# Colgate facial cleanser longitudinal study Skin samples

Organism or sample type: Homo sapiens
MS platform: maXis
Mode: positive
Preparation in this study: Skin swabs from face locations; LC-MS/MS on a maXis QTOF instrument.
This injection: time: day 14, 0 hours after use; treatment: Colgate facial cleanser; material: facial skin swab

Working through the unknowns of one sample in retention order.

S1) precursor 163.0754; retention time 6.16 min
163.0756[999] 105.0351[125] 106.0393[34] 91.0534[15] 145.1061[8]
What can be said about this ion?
Tentative composition C10H11O2+. This scan alone may not settle the call.

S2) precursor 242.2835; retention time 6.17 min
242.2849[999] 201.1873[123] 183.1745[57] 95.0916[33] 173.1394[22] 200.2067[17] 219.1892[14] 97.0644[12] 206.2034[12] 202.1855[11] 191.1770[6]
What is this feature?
Tentative composition C16H36N+.

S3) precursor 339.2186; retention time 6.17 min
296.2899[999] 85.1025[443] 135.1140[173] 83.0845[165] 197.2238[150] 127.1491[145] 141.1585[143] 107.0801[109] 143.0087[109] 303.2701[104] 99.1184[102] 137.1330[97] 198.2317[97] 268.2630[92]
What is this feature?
Tentative composition C16H35O5S+. This scan alone may not settle the call. Some main peaks are unassigned, so the spectrum may be mixed.

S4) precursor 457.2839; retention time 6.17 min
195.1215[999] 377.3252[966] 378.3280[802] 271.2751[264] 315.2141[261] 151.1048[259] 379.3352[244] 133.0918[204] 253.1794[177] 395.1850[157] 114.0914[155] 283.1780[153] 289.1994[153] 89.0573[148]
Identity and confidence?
Tentative composition C21H45O8S+. This scan alone may not settle the call. Some main peaks are unassigned, so the spectrum may be mixed.

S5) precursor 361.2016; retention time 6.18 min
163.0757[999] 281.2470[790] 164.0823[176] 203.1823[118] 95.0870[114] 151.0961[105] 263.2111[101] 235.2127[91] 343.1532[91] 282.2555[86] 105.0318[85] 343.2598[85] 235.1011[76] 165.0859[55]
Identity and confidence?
Tentative composition C16H34NaO5S+. Another ion of the same compound would help confirm this.

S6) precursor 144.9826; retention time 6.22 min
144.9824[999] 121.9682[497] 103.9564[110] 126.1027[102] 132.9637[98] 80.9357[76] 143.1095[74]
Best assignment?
Tentative composition C5H2N2NaS+.

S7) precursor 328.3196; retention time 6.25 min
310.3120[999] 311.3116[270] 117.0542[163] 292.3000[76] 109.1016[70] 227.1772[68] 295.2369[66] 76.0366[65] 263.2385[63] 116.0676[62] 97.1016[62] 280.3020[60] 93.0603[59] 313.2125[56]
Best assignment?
Likely formula C20H41NO2 ([M+H]+, ion C20H42NO2+). Estimated probability 0.78.
Peaks:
  97.1016: C7H13+
  109.1016: C8H13+
  292.3000: C20H38N+ (loss of 2 H2O)
  310.3120: C20H40NO+ (loss of H2O)

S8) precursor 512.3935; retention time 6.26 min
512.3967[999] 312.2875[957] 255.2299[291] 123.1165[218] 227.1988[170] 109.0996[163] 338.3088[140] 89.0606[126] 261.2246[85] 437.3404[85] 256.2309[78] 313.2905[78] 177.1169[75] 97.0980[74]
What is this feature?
Tentative composition C29H54NO6+. Estimated probability 0.72.
Peaks:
  123.1165: C9H15+
  227.1988: C14H27O2+
  255.2299: C16H31O2+
  312.2875: C19H38NO2+
  512.3967: C29H54NO6+ (precursor)
